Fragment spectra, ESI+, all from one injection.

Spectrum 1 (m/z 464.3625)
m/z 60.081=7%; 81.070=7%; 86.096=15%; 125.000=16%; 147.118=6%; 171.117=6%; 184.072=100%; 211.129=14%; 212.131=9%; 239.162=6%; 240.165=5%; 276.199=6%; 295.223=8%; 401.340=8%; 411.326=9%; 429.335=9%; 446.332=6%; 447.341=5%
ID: Low-mass fragments fit 171.117 C13H15+, 147.118 C11H15+, 86.096 C5H12N+, 81.070 C6H9+, 60.081 C3H10N+. Formula: undetermined. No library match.

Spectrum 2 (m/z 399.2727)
m/z 43.055=56% C3H7+; 55.054=8% C4H7+; 57.070=100% C4H9+; 83.049=11% C5H7O+; 85.064=89% C5H9O+; 85.102=86% C6H13+; 95.087=9%; 109.100=9% C8H13+; 113.096=27% C7H13O+; 177.123=10%; 194.992=9%; 227.178=11%; 247.081=10%; 252.083=13%; 277.805=14%; 279.820=9%; 337.171=8%; 399.275=92% precursor
ID: Ion formula probably C22H39O6+.
Structure candidates for C22H40O7 [M+H-H2O]+, most likely first: CCCCCCC(=O)OCC(CO)(COC(=O)CCCC)COC(=O)CCCC (in silico) 0.11 | other 0.89

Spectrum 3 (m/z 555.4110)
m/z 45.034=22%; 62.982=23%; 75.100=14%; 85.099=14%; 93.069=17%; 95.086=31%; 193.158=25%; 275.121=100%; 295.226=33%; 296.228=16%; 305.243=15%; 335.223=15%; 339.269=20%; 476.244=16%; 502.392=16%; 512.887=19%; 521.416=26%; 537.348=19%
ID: Low-mass fragments fit 95.086 C7H11+, 45.034 C2H5O+. Formula: undetermined. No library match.

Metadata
Species: Homo sapiens
Instrument: 6545 Q-TOF LC/MS
Study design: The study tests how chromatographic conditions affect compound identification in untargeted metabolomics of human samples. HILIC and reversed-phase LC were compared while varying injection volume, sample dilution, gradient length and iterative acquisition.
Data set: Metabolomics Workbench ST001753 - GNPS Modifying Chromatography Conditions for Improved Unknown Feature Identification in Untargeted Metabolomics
